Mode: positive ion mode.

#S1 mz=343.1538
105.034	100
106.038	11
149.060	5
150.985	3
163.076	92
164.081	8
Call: [M+H]+ of C20H22O5; best candidate, uncertain: Di(propylene glycol) dibenzoate, CC(COCC(C)OC(=O)c1ccccc1)OC(=O)c1ccccc1. Confidence 0.61. tR 0.6 min.
Possible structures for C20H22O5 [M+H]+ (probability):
- 0.61 Di(propylene glycol) dibenzoate, CC(COCC(C)OC(=O)c1ccccc1)OC(=O)c1ccccc1
- 0.11 2-(2-benzoyloxypropoxy)propyl benzoate, CC(COC(=O)c1ccccc1)OCC(C)OC(=O)c1ccccc1
- 0.10 3-(3-benzoyloxypropoxy)propyl benzoate, O=C(OCCCOCCCOC(=O)c1ccccc1)c1ccccc1
- 0.09 2-(1-benzoyloxypropan-2-yloxy)propyl benzoate, CC(COC(=O)c1ccccc1)OC(C)COC(=O)c1ccccc1
- 0.09 something else
Assigned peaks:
- 163.076: C10H11O2+
- 149.060: C9H9O2+
- 105.034: C7H5O+

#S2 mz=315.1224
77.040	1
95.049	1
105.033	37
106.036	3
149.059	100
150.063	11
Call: [M+H]+ of C18H18O5; best candidate, uncertain: Diethylene glycol dibenzoate, O=C(OCCOCCOC(=O)c1ccccc1)c1ccccc1. Confidence 0.56. tR 0.0 min.
Possible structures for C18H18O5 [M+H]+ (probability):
- 0.56 Diethylene glycol dibenzoate, O=C(OCCOCCOC(=O)c1ccccc1)c1ccccc1
- 0.44 something else
Assigned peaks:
- 149.059: C9H9O2+
- 105.033: C7H5O+

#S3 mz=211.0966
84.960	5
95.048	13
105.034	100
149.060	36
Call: [M+H]+ of C11H14O4; best candidate, uncertain: 2-(2-Hydroxyethoxy)ethyl benzoate, O=C(OCCOCCO)c1ccccc1. Likely class: Benzene and substituted derivatives. Confidence 0.55. tR 0.9 min.
Possible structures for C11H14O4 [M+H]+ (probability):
- 0.55 2-(2-Hydroxyethoxy)ethyl benzoate, O=C(OCCOCCO)c1ccccc1
- 0.45 something else
Assigned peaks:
- 149.060: C9H9O2+
- 105.034: C7H5O+
- 95.048: C6H7O+

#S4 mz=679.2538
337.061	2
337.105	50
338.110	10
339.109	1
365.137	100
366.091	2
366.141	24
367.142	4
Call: Formula candidates: C40H39O10+, score 0.16. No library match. tR 1.8 min.

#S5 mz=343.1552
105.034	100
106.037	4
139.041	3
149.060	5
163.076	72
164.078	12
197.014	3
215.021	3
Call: [M+H]+ of C20H22O5; best candidate, uncertain: Di(propylene glycol) dibenzoate, CC(COCC(C)OC(=O)c1ccccc1)OC(=O)c1ccccc1. Confidence 0.60. tR 1.6 min.
Possible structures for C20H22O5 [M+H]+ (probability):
- 0.60 Di(propylene glycol) dibenzoate, CC(COCC(C)OC(=O)c1ccccc1)OC(=O)c1ccccc1
- 0.11 2-(2-benzoyloxypropoxy)propyl benzoate, CC(COC(=O)c1ccccc1)OCC(C)OC(=O)c1ccccc1
- 0.10 3-(3-benzoyloxypropoxy)propyl benzoate, O=C(OCCCOCCCOC(=O)c1ccccc1)c1ccccc1
- 0.09 2-(1-benzoyloxypropan-2-yloxy)propyl benzoate, CC(COC(=O)c1ccccc1)OC(C)COC(=O)c1ccccc1
- 0.10 something else
Assigned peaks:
- 163.076: C10H11O2+
- 149.060: C9H9O2+
- 105.034: C7H5O+

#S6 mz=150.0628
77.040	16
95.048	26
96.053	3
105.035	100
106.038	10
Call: The ion is C9H9O2+. The selected precursor is its M+1 isotope peak. Confidence 0.97. tR 0.7 min.

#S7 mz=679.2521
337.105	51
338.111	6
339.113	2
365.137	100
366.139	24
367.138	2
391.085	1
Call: Formula candidates: C40H39O10+, score 0.12. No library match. tR 1.2 min.

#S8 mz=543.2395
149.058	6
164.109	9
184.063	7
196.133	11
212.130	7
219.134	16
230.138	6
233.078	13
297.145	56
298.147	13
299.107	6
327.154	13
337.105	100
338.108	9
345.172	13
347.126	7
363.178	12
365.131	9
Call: Precursor loses C6H12O6 to 363.178, C12H20O10 to 219.134. Formula: undetermined. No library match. tR 0.4 min.

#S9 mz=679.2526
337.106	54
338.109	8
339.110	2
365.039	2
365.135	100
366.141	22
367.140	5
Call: Formula candidates: C40H39O10+, score 0.14. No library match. tR 0.7 min.

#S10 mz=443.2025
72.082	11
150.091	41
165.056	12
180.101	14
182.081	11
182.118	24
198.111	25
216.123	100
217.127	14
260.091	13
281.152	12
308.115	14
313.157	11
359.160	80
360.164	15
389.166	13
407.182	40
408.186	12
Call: Likely formula C20H30N2O9 ([M+H]+, ion C20H31N2O9+). Confidence 0.83. tR 0.6 min.
Possible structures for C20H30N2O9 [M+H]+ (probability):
- 0.18 CC(C)C(NCC1(O)OCC(O)C(O)C1O)C(=O)NC(Cc1ccc(O)cc1)C(=O)O
- 0.10 CC(C)C(NCC(=O)C(O)C(O)C(O)CO)C(=O)NC(Cc1ccc(O)cc1)C(=O)O (in silico)
- 0.72 something else
Assigned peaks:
- 407.182: C20H27N2O7+
- 359.160: C19H23N2O5+
- 313.157: C18H21N2O3+
- 308.115: C15H18NO6+
- 216.123: C10H18NO4+
- 198.111: C10H16NO3+
- 182.118: C10H16NO2+
- 182.081: C9H12NO3+
- 180.101: C10H14NO2+
- 165.056: C9H9O3+
- 150.091: C9H12NO+
- 72.082: C4H10N+

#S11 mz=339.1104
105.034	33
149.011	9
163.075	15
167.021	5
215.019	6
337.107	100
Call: [M+Na]+ of C18H18O5; best candidate, uncertain: Diethylene glycol dibenzoate, O=C(OCCOCCOC(=O)c1ccccc1)c1ccccc1. The selected precursor is its M+2 isotope peak. Confidence 0.67. tR 1.3 min.

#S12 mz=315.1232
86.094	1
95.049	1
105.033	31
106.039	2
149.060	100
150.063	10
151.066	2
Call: [M+H]+ of C18H18O5; best candidate, uncertain: Diethylene glycol dibenzoate, O=C(OCCOCCOC(=O)c1ccccc1)c1ccccc1. Confidence 0.56. tR 1.6 min.
Possible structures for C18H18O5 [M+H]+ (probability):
- 0.56 Diethylene glycol dibenzoate, O=C(OCCOCCOC(=O)c1ccccc1)c1ccccc1
- 0.44 something else
Assigned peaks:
- 149.060: C9H9O2+
- 105.033: C7H5O+

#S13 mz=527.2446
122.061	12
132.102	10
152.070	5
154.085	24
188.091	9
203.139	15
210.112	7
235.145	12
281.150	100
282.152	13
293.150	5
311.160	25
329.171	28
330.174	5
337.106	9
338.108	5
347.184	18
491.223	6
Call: Likely formula C21H38N2O13 ([M+H]+, ion C21H39N2O13+). Confidence 0.76. tR 0.6 min.
Assigned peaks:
- 491.223: C21H35N2O11+
- 347.184: C15H27N2O7+
- 338.108: C12H20NO10+
- 337.106: C8H21N2O12+
- 281.150: C14H21N2O4+
- 235.145: C13H19N2O2+
- 210.112: C11H16NO3+
- 203.139: C9H19N2O3+
- 188.091: C8H14NO4+
- 154.085: C8H12NO2+
- 152.070: C8H10NO2+
- 132.102: C6H14NO2+
- 122.061: C7H8NO+

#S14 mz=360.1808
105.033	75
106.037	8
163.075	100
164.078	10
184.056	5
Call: [M+NH4]+ of C20H22O5; best candidate, uncertain: Di(propylene glycol) dibenzoate, CC(COCC(C)OC(=O)c1ccccc1)OC(=O)c1ccccc1. Confidence 0.63. tR 0.6 min.
Possible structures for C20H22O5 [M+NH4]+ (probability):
- 0.63 Di(propylene glycol) dibenzoate, CC(COCC(C)OC(=O)c1ccccc1)OC(=O)c1ccccc1
- 0.14 2-(2-benzoyloxypropoxy)propyl benzoate, CC(COC(=O)c1ccccc1)OCC(C)OC(=O)c1ccccc1
- 0.06 2-(1-benzoyloxypropan-2-yloxy)propyl benzoate, CC(COC(=O)c1ccccc1)OC(C)COC(=O)c1ccccc1
- 0.04 3-(3-benzoyloxypropoxy)propyl benzoate, O=C(OCCCOCCCOC(=O)c1ccccc1)c1ccccc1
- 0.13 something else
Assigned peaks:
- 163.075: C10H11O2+
- 105.033: C7H5O+

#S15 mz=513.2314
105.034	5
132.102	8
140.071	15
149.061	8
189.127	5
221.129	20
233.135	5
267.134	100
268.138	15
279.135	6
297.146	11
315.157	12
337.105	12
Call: Likely formula C20H36N2O13 ([M+H]+, ion C20H37N2O13+). Confidence 0.74. tR 0.7 min.
Assigned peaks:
- 279.135: C14H19N2O4+
- 267.134: C13H19N2O4+
- 233.135: C18H17+
- 221.129: C12H17N2O2+
- 189.127: C13H17O+
- 149.061: C9H9O2+
- 140.071: C7H10NO2+
- 132.102: C6H14NO2+
- 105.034: C7H5O+

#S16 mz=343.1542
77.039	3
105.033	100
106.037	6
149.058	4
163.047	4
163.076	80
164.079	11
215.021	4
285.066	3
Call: [M+H]+ of C20H22O5; best candidate, uncertain: Di(propylene glycol) dibenzoate, CC(COCC(C)OC(=O)c1ccccc1)OC(=O)c1ccccc1. Confidence 0.60. tR 1.2 min.
Possible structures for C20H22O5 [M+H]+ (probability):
- 0.60 Di(propylene glycol) dibenzoate, CC(COCC(C)OC(=O)c1ccccc1)OC(=O)c1ccccc1
- 0.11 2-(2-benzoyloxypropoxy)propyl benzoate, CC(COC(=O)c1ccccc1)OCC(C)OC(=O)c1ccccc1
- 0.10 3-(3-benzoyloxypropoxy)propyl benzoate, O=C(OCCCOCCCOC(=O)c1ccccc1)c1ccccc1
- 0.09 2-(1-benzoyloxypropan-2-yloxy)propyl benzoate, CC(COC(=O)c1ccccc1)OC(C)COC(=O)c1ccccc1
- 0.10 something else
Assigned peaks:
- 163.076: C10H11O2+
- 105.033: C7H5O+

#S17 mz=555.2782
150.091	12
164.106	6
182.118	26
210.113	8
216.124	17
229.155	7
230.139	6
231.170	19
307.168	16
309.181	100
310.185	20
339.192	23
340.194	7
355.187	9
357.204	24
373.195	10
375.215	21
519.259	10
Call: Precursor loses C6H12O6 to 375.215, C12H20O10 to 231.170. Formula: undetermined. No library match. tR 1.2 min.

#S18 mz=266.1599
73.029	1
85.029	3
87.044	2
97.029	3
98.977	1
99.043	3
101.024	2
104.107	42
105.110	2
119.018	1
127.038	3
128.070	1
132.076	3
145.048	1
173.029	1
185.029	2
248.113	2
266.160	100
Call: Ion formula probably C11H24NO6+. Confidence 0.81. tR 0.2 min.
Possible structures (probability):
- 0.30 C[N+](C)(C)CCOC1OC(CO)C(O)C(O)C1O as [M]+
- 0.05 5-aminopentyl beta-mannopyranoside, NCCCCCOC1OC(CO)C(O)C(O)C1O as [M+H]+
- 0.65 something else
Assigned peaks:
- 266.160: precursor
- 127.038: C6H7O3+
- 104.107: C5H14NO+
- 99.043: C5H7O2+
- 97.029: C5H5O2+
- 87.044: C4H7O2+
- 85.029: C4H5O2+

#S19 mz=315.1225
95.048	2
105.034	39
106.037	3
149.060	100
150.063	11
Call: [M+H]+ of C18H18O5; best candidate, uncertain: Diethylene glycol dibenzoate, O=C(OCCOCCOC(=O)c1ccccc1)c1ccccc1. Confidence 0.56. tR 0.6 min.
Possible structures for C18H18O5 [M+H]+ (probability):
- 0.56 Diethylene glycol dibenzoate, O=C(OCCOCCOC(=O)c1ccccc1)c1ccccc1
- 0.44 something else
Assigned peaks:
- 149.060: C9H9O2+
- 105.034: C7H5O+

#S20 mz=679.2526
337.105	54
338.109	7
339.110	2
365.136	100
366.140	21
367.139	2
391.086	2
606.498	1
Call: Formula candidates: C40H39O10+, score 0.13. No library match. tR 0.1 min.

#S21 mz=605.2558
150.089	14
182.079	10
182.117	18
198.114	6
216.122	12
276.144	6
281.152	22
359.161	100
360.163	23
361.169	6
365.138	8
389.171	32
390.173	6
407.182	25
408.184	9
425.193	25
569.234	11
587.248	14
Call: Likely formula C26H40N2O14 ([M+H]+, ion C26H41N2O14+). Confidence 0.80. tR 0.6 min.
Possible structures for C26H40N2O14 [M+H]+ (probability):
- 0.13 CC(C)C(NCC1(O)OCC(O)C(OC2OC(CO)C(O)C(O)C2O)C1O)C(=O)NC(Cc1ccc(O)cc1)C(=O)O (in silico)
- 0.04 CC(C)C(NCC(=O)C(O)C(OC1OC(CO)C(O)C(O)C1O)C(O)CO)C(=O)NC(Cc1ccc(O)cc1)C(=O)O (in silico)
- 0.83 something else
Assigned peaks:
- 587.248: C26H39N2O13+
- 569.234: C26H37N2O12+
- 425.193: C20H29N2O8+
- 276.144: C12H22NO6+
- 216.122: C10H18NO4+
- 198.114: C10H16NO3+
- 182.117: C10H16NO2+

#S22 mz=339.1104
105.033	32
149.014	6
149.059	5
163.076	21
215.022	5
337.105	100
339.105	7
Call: [M+Na]+ of C18H18O5, probably Diethylene glycol dibenzoate, O=C(OCCOCCOC(=O)c1ccccc1)c1ccccc1. The selected precursor is its M+2 isotope peak. Confidence 0.70. tR 0.1 min.

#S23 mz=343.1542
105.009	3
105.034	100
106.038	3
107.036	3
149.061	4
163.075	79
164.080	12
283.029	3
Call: [M+H]+ of C20H22O5; best candidate, uncertain: Di(propylene glycol) dibenzoate, CC(COCC(C)OC(=O)c1ccccc1)OC(=O)c1ccccc1. Confidence 0.60. tR 0.0 min.
Possible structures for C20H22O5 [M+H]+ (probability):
- 0.60 Di(propylene glycol) dibenzoate, CC(COCC(C)OC(=O)c1ccccc1)OC(=O)c1ccccc1
- 0.11 2-(2-benzoyloxypropoxy)propyl benzoate, CC(COC(=O)c1ccccc1)OCC(C)OC(=O)c1ccccc1
- 0.10 3-(3-benzoyloxypropoxy)propyl benzoate, O=C(OCCCOCCCOC(=O)c1ccccc1)c1ccccc1
- 0.09 2-(1-benzoyloxypropan-2-yloxy)propyl benzoate, CC(COC(=O)c1ccccc1)OC(C)COC(=O)c1ccccc1
- 0.10 something else
Assigned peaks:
- 163.075: C10H11O2+
- 105.034: C7H5O+

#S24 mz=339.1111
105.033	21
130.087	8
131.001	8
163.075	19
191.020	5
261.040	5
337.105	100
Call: [M+Na]+ of C18H18O5; best candidate, uncertain: Diethylene glycol dibenzoate, O=C(OCCOCCOC(=O)c1ccccc1)c1ccccc1. The selected precursor is its M+2 isotope peak. Confidence 0.53. tR 0.8 min.

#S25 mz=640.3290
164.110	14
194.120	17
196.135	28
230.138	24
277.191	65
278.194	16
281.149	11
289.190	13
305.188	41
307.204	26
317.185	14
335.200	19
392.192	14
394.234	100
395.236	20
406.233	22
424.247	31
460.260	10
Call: Precursor loses C6H12O6 to 460.260. Formula candidates: C36H50NO7S+, score 0.32; C31H50N3O9S+, score 0.13. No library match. tR 1.7 min.

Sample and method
Species: Homo sapiens
Instrument: maXis
Preparation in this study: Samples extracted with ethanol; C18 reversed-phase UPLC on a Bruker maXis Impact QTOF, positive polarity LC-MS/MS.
Run details: method: C18 RP-UPLC maXis Impact positive mode; material: feces; clinical group: healthy late preterm infant
Repository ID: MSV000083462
